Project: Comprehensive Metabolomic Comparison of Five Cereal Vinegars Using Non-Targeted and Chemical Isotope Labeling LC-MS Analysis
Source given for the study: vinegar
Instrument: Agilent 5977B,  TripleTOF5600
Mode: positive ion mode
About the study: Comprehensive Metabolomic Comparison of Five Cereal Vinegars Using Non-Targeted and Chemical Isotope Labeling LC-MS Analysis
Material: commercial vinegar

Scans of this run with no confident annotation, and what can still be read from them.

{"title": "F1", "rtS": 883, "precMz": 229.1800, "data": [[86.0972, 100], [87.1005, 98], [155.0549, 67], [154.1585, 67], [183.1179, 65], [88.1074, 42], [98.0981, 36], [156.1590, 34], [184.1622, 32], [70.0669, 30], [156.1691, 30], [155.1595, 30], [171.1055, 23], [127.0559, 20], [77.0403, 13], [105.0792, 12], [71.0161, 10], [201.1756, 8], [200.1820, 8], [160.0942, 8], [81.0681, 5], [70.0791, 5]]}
Fragments with one fitting formula: 154.1585 C10H20N+.

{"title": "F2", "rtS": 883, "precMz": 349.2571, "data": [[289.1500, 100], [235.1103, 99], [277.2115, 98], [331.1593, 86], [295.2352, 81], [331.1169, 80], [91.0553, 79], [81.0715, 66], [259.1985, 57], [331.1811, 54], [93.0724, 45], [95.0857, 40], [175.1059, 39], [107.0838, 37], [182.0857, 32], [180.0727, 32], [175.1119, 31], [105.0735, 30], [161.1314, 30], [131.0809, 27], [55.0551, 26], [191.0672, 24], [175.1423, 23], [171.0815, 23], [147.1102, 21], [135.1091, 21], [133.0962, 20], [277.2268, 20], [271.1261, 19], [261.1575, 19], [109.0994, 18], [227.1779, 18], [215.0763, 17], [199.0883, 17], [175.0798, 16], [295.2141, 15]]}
Best ion formula, uncertain: C18H37O6+. A better scan would help confirm this. Some main peaks are unassigned, so the spectrum may be mixed.

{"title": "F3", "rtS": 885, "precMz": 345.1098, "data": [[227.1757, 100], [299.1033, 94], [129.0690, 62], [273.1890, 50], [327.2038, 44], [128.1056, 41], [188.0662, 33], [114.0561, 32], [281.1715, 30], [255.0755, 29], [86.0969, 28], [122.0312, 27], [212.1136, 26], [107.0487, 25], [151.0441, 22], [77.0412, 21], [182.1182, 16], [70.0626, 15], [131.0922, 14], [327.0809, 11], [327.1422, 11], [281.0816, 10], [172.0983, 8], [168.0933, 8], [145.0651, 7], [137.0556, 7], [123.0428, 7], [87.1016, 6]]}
Fragments with one fitting formula: 114.0561 C5H8NO2+, 86.0969 C5H12N+. Possible markers: 86.0969 (leucine or isoleucine immonium).

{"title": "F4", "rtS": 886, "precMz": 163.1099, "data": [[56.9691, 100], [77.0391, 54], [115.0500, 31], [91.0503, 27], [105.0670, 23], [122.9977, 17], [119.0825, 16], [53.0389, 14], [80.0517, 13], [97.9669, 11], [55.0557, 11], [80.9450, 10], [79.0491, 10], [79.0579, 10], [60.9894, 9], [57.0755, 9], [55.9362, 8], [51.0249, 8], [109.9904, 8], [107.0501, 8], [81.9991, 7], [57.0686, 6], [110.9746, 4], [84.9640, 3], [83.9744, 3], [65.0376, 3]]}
Fragments with one fitting formula: 53.0389 C4H5+.

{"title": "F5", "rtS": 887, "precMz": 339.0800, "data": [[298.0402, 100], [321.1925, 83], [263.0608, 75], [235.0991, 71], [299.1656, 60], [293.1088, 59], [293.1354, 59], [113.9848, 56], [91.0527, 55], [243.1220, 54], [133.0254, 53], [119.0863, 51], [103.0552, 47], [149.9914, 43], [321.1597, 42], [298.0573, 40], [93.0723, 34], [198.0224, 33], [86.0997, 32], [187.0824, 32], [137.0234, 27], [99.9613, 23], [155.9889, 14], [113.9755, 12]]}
Fragments with one fitting formula: 119.0863 C9H11+, 103.0552 C8H7+.

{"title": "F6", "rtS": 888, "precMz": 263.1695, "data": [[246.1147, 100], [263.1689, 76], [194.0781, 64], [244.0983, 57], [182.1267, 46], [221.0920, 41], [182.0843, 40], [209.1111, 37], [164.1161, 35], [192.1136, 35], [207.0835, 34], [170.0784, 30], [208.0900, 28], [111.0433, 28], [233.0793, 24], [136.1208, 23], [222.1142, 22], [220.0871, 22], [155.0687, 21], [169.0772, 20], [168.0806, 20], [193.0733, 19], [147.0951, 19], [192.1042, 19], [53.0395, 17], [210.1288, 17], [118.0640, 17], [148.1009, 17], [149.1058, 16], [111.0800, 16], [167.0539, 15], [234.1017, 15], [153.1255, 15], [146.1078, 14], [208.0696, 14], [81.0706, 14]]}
Fragments with one fitting formula: 53.0395 C4H5+.

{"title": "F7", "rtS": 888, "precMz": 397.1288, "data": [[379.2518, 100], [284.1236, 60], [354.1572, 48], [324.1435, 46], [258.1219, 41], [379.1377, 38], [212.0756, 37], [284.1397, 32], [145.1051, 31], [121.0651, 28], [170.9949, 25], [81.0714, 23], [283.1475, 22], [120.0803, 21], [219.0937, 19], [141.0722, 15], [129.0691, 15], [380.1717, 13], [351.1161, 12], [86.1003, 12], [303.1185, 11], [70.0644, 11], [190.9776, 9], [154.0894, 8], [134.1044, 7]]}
Fragments with one fitting formula: 120.0803 C8H10N+, 70.0644 C4H8N+. Possible markers: 120.0803 (phenylalanine immonium).

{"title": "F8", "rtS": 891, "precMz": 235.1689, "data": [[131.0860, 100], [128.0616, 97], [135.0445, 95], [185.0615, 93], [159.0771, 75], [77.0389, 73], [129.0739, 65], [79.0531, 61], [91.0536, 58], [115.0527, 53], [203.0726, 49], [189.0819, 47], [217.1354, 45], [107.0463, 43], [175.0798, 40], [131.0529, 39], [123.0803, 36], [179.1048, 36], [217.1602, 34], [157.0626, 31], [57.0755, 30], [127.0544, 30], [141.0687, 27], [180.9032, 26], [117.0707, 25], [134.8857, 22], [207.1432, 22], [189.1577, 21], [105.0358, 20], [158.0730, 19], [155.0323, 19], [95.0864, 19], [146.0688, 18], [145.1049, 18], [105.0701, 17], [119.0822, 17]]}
Ion formula C15H23O2+; adduct and structure open. Some main peaks are unassigned, so the spectrum may be mixed.
